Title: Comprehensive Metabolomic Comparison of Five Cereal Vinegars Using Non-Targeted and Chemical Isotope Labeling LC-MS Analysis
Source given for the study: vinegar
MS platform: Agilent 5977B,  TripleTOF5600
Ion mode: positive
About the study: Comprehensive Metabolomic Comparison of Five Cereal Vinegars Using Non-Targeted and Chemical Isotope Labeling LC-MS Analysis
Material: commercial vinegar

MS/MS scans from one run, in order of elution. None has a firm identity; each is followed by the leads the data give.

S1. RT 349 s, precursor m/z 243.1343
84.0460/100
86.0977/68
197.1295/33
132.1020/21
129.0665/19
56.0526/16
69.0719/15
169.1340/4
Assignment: Mass differences fit CH2O2 to 197.1295. Ion C11H19N2O4+, likely [M+H]+ of C11H18N2O4; structure open.
Structure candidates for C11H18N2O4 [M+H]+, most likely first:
- 0.05 3-(5-butan-2-yl-3,6-dioxopiperazin-2-yl)propanoic acid, CCC(C)C1NC(=O)C(CCC(=O)O)NC1=O
- 0.05 PyroglutamylIsoleucine, CCC(C)C(NC(=O)C1CCC(=O)N1)C(=O)O
- 0.05 Pyroglutamylleucine, CC(C)CC(NC(=O)C1CCC(=O)N1)C(=O)O
- 0.85 other

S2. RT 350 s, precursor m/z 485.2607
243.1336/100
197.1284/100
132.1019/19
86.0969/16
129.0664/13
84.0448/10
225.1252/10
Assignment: Tentative composition C22H37N4O8+. Class: Carboxylic acids and derivatives.

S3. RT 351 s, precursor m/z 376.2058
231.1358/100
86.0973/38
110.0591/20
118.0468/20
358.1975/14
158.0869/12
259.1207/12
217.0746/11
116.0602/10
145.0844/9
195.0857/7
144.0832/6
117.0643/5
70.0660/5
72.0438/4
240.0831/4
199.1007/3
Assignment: Mass differences fit H2O to 358.1975. Ion C16H30N3O7+, likely [M+H]+ of C16H29N3O7; structure open. This scan alone may not settle the call.

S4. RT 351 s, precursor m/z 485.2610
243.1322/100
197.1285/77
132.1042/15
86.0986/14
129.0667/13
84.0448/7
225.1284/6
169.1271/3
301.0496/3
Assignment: Tentative composition C22H37N4O8+. Another ion of the same compound would help confirm this.

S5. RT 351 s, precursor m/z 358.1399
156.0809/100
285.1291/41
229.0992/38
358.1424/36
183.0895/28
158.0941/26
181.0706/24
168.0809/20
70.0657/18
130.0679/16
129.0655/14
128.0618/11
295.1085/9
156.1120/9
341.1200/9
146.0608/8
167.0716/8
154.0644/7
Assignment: Mass differences fit C5H7NO3 to 229.0992. Fragments with one fitting formula: 156.0809 C11H10N+, 129.0655 C5H9N2O2+, 70.0657 C4H8N+. Often a marker: 70.0657 (proline immonium); isomers are possible.

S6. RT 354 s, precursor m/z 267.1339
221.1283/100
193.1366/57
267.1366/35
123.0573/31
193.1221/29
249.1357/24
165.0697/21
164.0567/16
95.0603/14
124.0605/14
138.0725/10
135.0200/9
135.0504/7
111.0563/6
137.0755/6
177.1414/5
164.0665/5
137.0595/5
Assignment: Mass differences fit CH2O2 to 221.1283. Fragments with one fitting formula: 111.0563 C5H7N2O+, 95.0603 C5H7N2+.

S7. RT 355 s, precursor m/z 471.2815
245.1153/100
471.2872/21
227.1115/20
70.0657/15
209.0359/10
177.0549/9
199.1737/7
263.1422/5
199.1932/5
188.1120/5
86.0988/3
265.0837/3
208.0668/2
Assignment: Ion C22H39N4O7+, likely [M+H]+ of C22H38N4O7; structure open. Class: Polypeptides. This scan alone may not settle the call.

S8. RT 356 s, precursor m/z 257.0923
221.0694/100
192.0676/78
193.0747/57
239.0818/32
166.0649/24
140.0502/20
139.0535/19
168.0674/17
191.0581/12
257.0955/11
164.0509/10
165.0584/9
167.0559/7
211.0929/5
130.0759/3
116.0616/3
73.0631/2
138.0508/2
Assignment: Mass differences fit H2O to 239.0818. Ion C14H13N2O3+, likely [M+H]+ of C14H12N2O3; structure open.
Structure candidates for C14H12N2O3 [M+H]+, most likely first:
- 0.13 dichotomine A, CC(O)c1nc(C(=O)O)cc2c1[nH]c1ccccc12
- 0.08 O=C(O)c1cccc2c1Nc1cccc(CO)c1N2 (in silico)
- 0.79 other

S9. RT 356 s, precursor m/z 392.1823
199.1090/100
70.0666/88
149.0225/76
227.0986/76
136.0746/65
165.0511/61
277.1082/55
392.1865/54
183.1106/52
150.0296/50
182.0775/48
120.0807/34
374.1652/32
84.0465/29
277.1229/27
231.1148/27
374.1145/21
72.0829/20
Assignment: Fragments with one fitting formula: 120.0807 C8H10N+. Often a marker: 120.0807 (phenylalanine immonium); isomers are possible.

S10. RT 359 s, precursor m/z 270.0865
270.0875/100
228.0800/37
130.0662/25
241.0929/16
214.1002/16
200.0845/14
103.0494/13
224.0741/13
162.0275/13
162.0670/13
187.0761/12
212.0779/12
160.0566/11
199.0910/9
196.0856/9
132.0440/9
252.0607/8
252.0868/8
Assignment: Mass differences fit C2H2O3 to 196.0856. Fragments with one fitting formula: 130.0662 C9H8N+, 103.0494 C3H7N2O2+. Often a marker: 130.0662 (indole methylene); isomers are possible.

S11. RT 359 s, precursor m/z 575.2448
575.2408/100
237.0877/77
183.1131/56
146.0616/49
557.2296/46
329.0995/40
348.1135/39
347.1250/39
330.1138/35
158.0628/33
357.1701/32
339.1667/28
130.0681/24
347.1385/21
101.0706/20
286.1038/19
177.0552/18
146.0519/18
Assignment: Fragments with one fitting formula: 101.0706 C4H9N2O+.

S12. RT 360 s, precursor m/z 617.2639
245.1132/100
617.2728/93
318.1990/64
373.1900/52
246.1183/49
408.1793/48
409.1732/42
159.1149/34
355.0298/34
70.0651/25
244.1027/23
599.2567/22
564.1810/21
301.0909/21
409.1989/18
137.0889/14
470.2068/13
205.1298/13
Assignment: Mass differences fit H2O to 599.2567. Fragments with one fitting formula: 70.0651 C4H8N+. Often a marker: 70.0651 (proline immonium); isomers are possible.

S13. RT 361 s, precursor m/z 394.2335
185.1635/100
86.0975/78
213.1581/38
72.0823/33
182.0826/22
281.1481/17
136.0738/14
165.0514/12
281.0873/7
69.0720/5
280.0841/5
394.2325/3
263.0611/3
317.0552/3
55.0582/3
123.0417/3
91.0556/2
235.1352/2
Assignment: Composition C20H32N3O5+; not identified further. This scan alone may not settle the call.

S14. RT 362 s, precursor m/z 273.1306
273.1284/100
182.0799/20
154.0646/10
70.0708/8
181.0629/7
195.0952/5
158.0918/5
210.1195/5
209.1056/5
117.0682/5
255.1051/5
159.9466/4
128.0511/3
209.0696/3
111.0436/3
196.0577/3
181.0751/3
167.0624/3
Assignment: Not annotated.

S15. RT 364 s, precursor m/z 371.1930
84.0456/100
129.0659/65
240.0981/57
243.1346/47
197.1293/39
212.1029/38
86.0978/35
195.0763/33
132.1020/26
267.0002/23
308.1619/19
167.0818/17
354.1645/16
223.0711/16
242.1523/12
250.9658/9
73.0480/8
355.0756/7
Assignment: Mass differences fit C5H7NO3 to 242.1523. Ion C16H27N4O6+, likely [M+H]+ of C16H26N4O6; structure open.
Structure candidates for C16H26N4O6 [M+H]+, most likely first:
- 0.09 CC(C)CC(NC(=O)C(CCC(N)=O)NC(=O)C1CCC(=O)N1)C(=O)O (in silico)
- 0.03 CCC(C)C(NC(=O)C(CCC(N)=O)NC(=O)C1CCC(=O)N1)C(=O)O (in silico)
- 0.88 other

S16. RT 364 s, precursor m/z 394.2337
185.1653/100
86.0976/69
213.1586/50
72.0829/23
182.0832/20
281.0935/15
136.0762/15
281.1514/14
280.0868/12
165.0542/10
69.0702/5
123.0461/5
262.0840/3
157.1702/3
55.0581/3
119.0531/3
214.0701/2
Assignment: [M+H]+ of C20H31N3O5; a weak lead is Leu-Val-Tyr, CC(C)CC(N)C(=O)NC(C(=O)NC(Cc1ccc(O)cc1)C(=O)O)C(C)C or something close to it.
Structure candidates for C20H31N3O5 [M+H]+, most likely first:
- 0.32 Leu-Val-Tyr, CC(C)CC(N)C(=O)NC(C(=O)NC(Cc1ccc(O)cc1)C(=O)O)C(C)C
- 0.12 Ile-Val-Tyr, CCC(C)C(N)C(=O)NC(C(=O)NC(Cc1ccc(O)cc1)C(=O)O)C(C)C
- 0.56 other

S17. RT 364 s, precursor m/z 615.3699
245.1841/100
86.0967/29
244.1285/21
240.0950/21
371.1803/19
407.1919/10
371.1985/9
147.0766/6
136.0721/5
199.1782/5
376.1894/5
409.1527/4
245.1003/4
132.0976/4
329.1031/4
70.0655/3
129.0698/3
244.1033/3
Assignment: Ion C28H51N6O9+, likely [M+H]+ of C28H50N6O9; structure open.
Structure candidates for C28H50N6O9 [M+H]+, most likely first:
- 0.39 CC(C)CC(N)C(=O)NC(CCC(=O)O)C(=O)NC(CCC(N)=O)C(=O)NC(CC(C)C)C(=O)NC(CC(C)C)C(=O)O
- 0.61 other

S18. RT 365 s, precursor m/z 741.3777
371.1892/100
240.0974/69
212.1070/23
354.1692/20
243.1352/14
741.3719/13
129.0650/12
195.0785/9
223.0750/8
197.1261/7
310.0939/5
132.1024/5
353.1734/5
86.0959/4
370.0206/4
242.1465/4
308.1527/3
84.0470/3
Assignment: Tentative composition C32H53N8O12+. Another ion of the same compound would help confirm this.

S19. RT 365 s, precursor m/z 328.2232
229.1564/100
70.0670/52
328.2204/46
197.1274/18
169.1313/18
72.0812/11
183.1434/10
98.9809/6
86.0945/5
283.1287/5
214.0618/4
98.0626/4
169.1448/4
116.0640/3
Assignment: Tentative composition C16H30N3O4+. This spectrum alone may not be enough to confirm it.

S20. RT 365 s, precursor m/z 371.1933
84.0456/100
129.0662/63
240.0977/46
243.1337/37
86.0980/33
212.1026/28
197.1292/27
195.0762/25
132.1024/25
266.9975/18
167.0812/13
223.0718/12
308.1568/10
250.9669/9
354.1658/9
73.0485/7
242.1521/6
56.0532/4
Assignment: Ion C16H27N4O6+, likely [M+H]+ of C16H26N4O6; structure open.
Structure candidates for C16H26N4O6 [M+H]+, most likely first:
- 0.09 CC(C)CC(NC(=O)C(CCC(N)=O)NC(=O)C1CCC(=O)N1)C(=O)O (in silico)
- 0.03 CCC(C)C(NC(=O)C(CCC(N)=O)NC(=O)C1CCC(=O)N1)C(=O)O (in silico)
- 0.88 other

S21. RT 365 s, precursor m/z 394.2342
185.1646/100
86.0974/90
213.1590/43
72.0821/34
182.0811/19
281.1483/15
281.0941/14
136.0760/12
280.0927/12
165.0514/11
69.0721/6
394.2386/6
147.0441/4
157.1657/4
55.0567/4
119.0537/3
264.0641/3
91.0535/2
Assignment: [M+H]+ of C20H31N3O5; a weak lead is Leu-Val-Tyr, CC(C)CC(N)C(=O)NC(C(=O)NC(Cc1ccc(O)cc1)C(=O)O)C(C)C or something close to it. Class: Polypeptides.
Structure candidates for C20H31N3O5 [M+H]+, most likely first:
- 0.33 Leu-Val-Tyr, CC(C)CC(N)C(=O)NC(C(=O)NC(Cc1ccc(O)cc1)C(=O)O)C(C)C
- 0.12 Ile-Val-Tyr, CCC(C)C(N)C(=O)NC(C(=O)NC(Cc1ccc(O)cc1)C(=O)O)C(C)C
- 0.55 other

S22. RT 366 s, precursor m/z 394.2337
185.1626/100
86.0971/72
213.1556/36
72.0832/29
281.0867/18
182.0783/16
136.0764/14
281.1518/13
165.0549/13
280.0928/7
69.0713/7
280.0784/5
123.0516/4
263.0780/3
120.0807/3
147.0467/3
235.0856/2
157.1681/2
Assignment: Composition C20H32N3O5+; not identified further. This scan alone may not settle the call. Much of the strong signal is not assigned to this ion.

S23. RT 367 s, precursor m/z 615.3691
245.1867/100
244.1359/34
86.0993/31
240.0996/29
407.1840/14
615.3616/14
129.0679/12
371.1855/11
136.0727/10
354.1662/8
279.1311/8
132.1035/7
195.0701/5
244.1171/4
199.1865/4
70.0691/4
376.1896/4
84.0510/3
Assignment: Ion C28H51N6O9+, likely [M+H]+ of C28H50N6O9; structure open. This scan alone may not settle the call.
Structure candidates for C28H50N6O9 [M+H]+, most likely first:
- 0.25 CC(C)CC(N)C(=O)NC(CCC(=O)O)C(=O)NC(CCC(N)=O)C(=O)NC(CC(C)C)C(=O)NC(CC(C)C)C(=O)O
- 0.75 other

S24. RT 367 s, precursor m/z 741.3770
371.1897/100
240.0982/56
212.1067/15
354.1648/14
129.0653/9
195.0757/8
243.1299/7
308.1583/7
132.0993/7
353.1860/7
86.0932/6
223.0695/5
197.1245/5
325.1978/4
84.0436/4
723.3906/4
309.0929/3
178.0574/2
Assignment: Tentative composition C32H53N8O12+. Another ion of the same compound would help confirm this.

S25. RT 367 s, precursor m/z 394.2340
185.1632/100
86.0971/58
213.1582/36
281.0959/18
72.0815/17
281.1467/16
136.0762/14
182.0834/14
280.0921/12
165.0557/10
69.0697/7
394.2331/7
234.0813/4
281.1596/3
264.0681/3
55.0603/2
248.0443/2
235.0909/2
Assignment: Fragments with one fitting formula: 86.0971 C5H12N+, 72.0815 C4H10N+, 69.0697 C5H9+. Often a marker: 86.0971 (leucine or isoleucine immonium); isomers are possible.
